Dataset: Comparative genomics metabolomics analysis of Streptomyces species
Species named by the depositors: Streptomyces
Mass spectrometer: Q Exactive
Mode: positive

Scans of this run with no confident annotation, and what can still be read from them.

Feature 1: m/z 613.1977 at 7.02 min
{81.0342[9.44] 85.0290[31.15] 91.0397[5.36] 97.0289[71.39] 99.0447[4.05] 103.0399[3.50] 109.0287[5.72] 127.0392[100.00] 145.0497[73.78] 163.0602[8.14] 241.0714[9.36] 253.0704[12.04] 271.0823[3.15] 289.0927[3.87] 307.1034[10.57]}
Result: Tentative composition C24H37O18+. (p = 0.83).
Annotated peaks: 307.1034: C12H19O9+ | 241.0714: C11H13O6+ | 163.0602: C6H11O5+ | 145.0497: C6H9O4+ | 127.0392: C6H7O3+ | 109.0287: C6H5O2+ | 99.0447: C5H7O2+ | 97.0289: C5H5O2+ | 91.0397: C3H7O3+ | 85.0290: C4H5O2+ | 81.0342: C5H5O+

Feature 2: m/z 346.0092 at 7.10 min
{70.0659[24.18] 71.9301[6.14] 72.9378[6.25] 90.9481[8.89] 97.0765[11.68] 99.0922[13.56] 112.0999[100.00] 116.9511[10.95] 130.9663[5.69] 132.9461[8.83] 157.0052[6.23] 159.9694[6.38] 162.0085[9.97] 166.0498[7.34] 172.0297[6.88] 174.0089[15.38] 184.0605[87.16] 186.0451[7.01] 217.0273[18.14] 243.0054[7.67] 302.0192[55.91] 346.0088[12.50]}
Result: Small ions: 99.0922 C5H11N2+, 97.0765 C5H9N2+, 70.0659 C4H8N+. Possible markers: 70.0659 (proline immonium). No confident formula. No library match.

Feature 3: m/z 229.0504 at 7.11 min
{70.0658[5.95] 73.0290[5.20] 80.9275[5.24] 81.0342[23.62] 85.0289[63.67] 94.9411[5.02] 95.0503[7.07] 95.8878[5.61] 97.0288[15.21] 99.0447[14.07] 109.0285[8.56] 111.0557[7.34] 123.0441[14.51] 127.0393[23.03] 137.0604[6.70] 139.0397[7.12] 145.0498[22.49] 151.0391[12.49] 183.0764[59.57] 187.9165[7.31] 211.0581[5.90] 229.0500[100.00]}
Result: Small ions: 151.0391 C8H7O3+, 123.0441 C7H7O2+, 111.0557 C5H7N2O+, 109.0285 C6H5O2+, 97.0288 C5H5O2+, 81.0342 C5H5O+, 73.0290 C3H5O2+, 70.0658 C4H8N+. No confident formula. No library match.

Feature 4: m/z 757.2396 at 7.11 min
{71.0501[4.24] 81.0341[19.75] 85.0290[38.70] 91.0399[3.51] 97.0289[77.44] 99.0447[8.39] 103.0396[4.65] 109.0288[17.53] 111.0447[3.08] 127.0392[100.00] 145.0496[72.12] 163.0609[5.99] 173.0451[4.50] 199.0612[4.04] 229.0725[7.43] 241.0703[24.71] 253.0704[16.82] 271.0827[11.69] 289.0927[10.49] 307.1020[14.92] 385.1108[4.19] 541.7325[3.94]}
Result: Tentative composition C30H45O22+. (p = 0.75).
Annotated peaks: 289.0927: C12H17O8+ | 271.0827: C12H15O7+ | 199.0612: C9H11O5+ | 173.0451: C7H9O5+ | 163.0609: C6H11O5+ | 145.0496: C6H9O4+ | 127.0392: C6H7O3+ | 109.0288: C6H5O2+ | 103.0396: C4H7O3+ | 99.0447: C5H7O2+ | 97.0289: C5H5O2+ | 85.0290: C4H5O2+ | 81.0341: C5H5O+ | 71.0501: C4H7O+
Ranked candidates for C30H46O23 [M+H-H2O]+: OCC1OC(OC2C3COC2C(O)C(OC2C(O)C(CO)OC(OC4C5COC4C(O)C(O)O5)C2O)O3)C(O)C(OC2OC3COC(C3O)C2O)C1O, p=0.11 | not listed, p=0.89

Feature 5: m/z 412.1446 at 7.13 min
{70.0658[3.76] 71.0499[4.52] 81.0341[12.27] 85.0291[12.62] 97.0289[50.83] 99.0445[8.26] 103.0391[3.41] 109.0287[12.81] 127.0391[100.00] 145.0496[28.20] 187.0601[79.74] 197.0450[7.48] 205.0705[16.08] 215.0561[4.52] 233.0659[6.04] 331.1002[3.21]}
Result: Ion C15H26NO12+, likely [M+NH4]+ of C15H22O12; structure open. (p = 0.87).
Annotated peaks: 233.0659: C9H13O7+ | 215.0561: C9H11O6+ | 205.0705: C8H13O6+ | 197.0450: C9H9O5+ | 187.0601: C8H11O5+ | 145.0496: C6H9O4+ | 127.0391: C6H7O3+ | 109.0287: C6H5O2+ | 99.0445: C5H7O2+ | 97.0289: C5H5O2+ | 85.0291: C4H5O2+ | 81.0341: C5H5O+ | 71.0499: C4H7O+

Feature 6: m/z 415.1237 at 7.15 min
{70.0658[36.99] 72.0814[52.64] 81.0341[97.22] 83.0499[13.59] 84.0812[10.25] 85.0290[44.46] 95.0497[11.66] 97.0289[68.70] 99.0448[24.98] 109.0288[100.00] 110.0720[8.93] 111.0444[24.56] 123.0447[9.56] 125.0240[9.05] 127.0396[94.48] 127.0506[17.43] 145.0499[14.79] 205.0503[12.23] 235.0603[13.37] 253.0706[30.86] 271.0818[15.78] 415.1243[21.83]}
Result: Losses from the precursor: C6H12O6 to 235.0603. Small ions: 145.0499 C6H9O4+, 127.0506 C5H7N2O2+, 127.0396 C6H7O3+, 125.0240 C6H5O3+, 123.0447 C7H7O2+, 111.0444 C6H7O2+, 110.0720 C5H8N3+, 109.0288 C6H5O2+, 99.0448 C5H7O2+, 97.0289 C5H5O2+, 95.0497 C6H7O+, 85.0290 C4H5O2+, 84.0812 C5H10N+, 83.0499 C5H7O+, 81.0341 C5H5O+, 72.0814 C4H10N+, 70.0658 C4H8N+. Possible markers: 70.0658 (proline immonium). No confident formula. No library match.

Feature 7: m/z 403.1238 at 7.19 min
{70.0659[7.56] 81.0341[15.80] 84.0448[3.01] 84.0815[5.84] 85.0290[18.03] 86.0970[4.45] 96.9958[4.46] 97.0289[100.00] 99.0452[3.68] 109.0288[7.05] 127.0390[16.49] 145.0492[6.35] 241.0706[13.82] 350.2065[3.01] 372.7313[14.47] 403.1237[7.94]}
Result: Tentative composition C17H23O11+. (p = 0.86).
Annotated peaks: 403.1237: C17H23O11+ (precursor) | 241.0706: C11H13O6+ | 145.0492: C6H9O4+ | 127.0390: C6H7O3+ | 109.0288: C6H5O2+ | 97.0289: C5H5O2+ | 85.0290: C4H5O2+ | 81.0341: C5H5O+

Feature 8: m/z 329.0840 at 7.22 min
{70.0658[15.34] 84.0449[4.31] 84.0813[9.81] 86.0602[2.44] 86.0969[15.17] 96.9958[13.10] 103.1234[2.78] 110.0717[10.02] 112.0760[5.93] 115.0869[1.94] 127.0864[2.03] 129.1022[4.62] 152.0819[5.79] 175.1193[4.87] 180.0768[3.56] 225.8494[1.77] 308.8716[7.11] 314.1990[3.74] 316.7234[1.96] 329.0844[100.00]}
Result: Small ions: 152.0819 C7H10N3O+, 115.0869 C5H11N2O+, 112.0760 C6H10NO+, 110.0717 C5H8N3+, 103.1234 C5H15N2+, 86.0969 C5H12N+, 86.0602 C4H8NO+, 84.0813 C5H10N+, 84.0449 C4H6NO+, 70.0658 C4H8N+. Possible markers: 110.0717 (histidine immonium), 86.0969 (leucine or isoleucine immonium), 84.0813 (lysine or pipecolate immonium). No confident formula. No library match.

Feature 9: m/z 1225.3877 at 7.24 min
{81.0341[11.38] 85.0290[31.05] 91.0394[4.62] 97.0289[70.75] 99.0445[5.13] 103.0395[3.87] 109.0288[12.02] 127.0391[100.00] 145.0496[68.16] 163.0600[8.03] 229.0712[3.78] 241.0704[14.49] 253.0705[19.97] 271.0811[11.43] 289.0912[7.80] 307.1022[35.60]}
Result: Small ions: 127.0391 C6H7O3+, 109.0288 C6H5O2+, 99.0445 C5H7O2+, 97.0289 C5H5O2+, 85.0290 C4H5O2+, 81.0341 C5H5O+. No confident formula. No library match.

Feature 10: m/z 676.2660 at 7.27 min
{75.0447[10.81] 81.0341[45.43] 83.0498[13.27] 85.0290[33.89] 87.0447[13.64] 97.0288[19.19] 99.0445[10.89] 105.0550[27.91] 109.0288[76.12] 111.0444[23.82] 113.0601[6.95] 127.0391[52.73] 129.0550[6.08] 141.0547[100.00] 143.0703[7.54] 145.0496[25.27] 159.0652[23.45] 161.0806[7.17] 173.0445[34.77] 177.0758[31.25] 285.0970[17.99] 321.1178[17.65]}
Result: Ion C26H46NO19+, likely [M+NH4]+ of C26H42O19; structure open. (p = 0.98).
Annotated peaks: 285.0970: C13H17O7+ | 177.0758: C7H13O5+ | 173.0445: C7H9O5+ | 161.0806: C7H13O4+ | 159.0652: C7H11O4+ | 145.0496: C6H9O4+ | 143.0703: C7H11O3+ | 141.0547: C7H9O3+ | 129.0550: C6H9O3+ | 127.0391: C6H7O3+ | 113.0601: C6H9O2+ | 111.0444: C6H7O2+ | 109.0288: C6H5O2+ | 105.0550: C4H9O3+ | 99.0445: C5H7O2+ | 97.0288: C5H5O2+ | 87.0447: C4H7O2+ | 85.0290: C4H5O2+ | 83.0498: C5H7O+ | 81.0341: C5H5O+ | 75.0447: C3H7O2+
Ranked candidates for C26H42O19 [M+NH4]+: COCC1OC(O)C(O)C(OC2OC3COC(C2O)C3OC2OC(COC)C(O)C(OC3OC4COC(C4O)C3O)C2O)C1O, p=0.18 | COC1OC2COC(C1O)C2OC1OC(CO)C(O)C(OC2OC3COC(C2O)C3OC2OC(CO)C(O)C(OC)C2O)C1O, p=0.06 | not listed, p=0.76

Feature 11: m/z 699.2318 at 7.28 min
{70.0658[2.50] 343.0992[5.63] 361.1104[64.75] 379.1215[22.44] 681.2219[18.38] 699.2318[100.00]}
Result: Tentative composition C26H44NaO20+.

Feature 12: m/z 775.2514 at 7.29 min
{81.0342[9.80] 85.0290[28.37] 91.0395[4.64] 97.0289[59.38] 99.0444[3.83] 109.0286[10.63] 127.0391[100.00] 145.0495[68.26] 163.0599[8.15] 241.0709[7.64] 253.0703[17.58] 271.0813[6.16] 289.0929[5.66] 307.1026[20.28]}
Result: Tentative composition C30H47O23+. (p = 0.64).
Annotated peaks: 307.1026: C12H19O9+ | 289.0929: C12H17O8+ | 271.0813: C12H15O7+ | 241.0709: C11H13O6+ | 163.0599: C6H11O5+ | 145.0495: C6H9O4+ | 127.0391: C6H7O3+ | 109.0286: C6H5O2+ | 97.0289: C5H5O2+ | 91.0395: C3H7O3+ | 85.0290: C4H5O2+ | 81.0342: C5H5O+
Ranked candidates: OCC1OC(OC2C3COC2C(O)C(OC2C(O)C(CO)OC(OC4C5COC4C(O)C(O)O5)C2O)O3)C(O)C(OC2OC3COC(C3O)C2O)C1O as [M+H]+, p=0.18 | OCC1OC(OC2C3COC2C(O)C(OC2C(O)C(CO)OC(OC4C5COC4C(O)C(OC4C(O)C(O)OC(CO)C4O)O5)C2O)O3)C(O)C(O)C1O as [M+H-H2O]+, p=0.05 | not listed, p=0.77

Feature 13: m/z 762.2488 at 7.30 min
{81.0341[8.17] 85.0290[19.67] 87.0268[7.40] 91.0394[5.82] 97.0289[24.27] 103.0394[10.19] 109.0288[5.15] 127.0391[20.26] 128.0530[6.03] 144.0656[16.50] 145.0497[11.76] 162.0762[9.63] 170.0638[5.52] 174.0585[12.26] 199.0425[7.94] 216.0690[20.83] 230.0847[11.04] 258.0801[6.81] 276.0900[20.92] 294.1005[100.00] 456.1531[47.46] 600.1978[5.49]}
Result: Small ions: 144.0656 C6H10NO3+, 127.0391 C6H7O3+, 109.0288 C6H5O2+, 103.0394 C4H7O3+, 97.0289 C5H5O2+, 91.0394 C3H7O3+, 85.0290 C4H5O2+, 81.0341 C5H5O+. No confident formula. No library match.

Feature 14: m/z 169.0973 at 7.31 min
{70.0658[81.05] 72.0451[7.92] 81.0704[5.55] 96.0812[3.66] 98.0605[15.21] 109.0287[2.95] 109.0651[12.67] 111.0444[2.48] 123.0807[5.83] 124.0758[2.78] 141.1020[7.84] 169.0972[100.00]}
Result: Likely Cyclo(-Ala-Pro), CC1N=C(O)C2CCCN2C1=O (C8H12N2O2, [M+H]+). Class: Carboxylic acids and derivatives. (p = 0.71).
Annotated peaks: 169.0972: C8H13N2O2+ (precursor) | 141.1020: C7H13N2O+ | 109.0651: C7H9O+ | 98.0605: C5H8NO+ | 96.0812: C6H10N+ | 81.0704: C6H9+ | 72.0451: C3H6NO+ | 70.0658: C4H8N+ pyrrolinium (proline/pyrrolidine immonium)
Ranked candidates for C8H12N2O2 [M+H]+: Cyclo(-Ala-Pro), CC1N=C(O)C2CCCN2C1=O, p=0.71 | not listed, p=0.29

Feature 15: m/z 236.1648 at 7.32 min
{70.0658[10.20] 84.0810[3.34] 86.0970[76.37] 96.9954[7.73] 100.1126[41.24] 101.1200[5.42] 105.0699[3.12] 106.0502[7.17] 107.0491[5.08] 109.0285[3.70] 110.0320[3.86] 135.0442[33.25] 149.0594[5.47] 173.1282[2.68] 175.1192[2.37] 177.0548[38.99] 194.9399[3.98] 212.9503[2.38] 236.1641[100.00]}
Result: Tentative composition C14H22NO2+. (p = 0.51).
Annotated peaks: 236.1641: C14H22NO2+ (precursor) | 149.0594: C9H9O2+ | 135.0442: C8H7O2+ | 109.0285: C6H5O2+ | 107.0491: C7H7O+ | 105.0699: C8H9+ | 100.1126: C6H14N+ | 86.0970: C5H12N+ | 84.0810: C5H10N+ | 70.0658: C4H8N+
Ranked candidates for C14H22NO2 [M]+: (4-carboxyphenyl)methyl-triethylazanium, CC[N+](CC)(CC)Cc1ccc(C(=O)O)cc1, p=0.10 | [carboxy(phenyl)methyl]-triethylazanium, CC[N+](CC)(CC)C(C(=O)O)c1ccccc1, p=0.07 | not listed, p=0.83
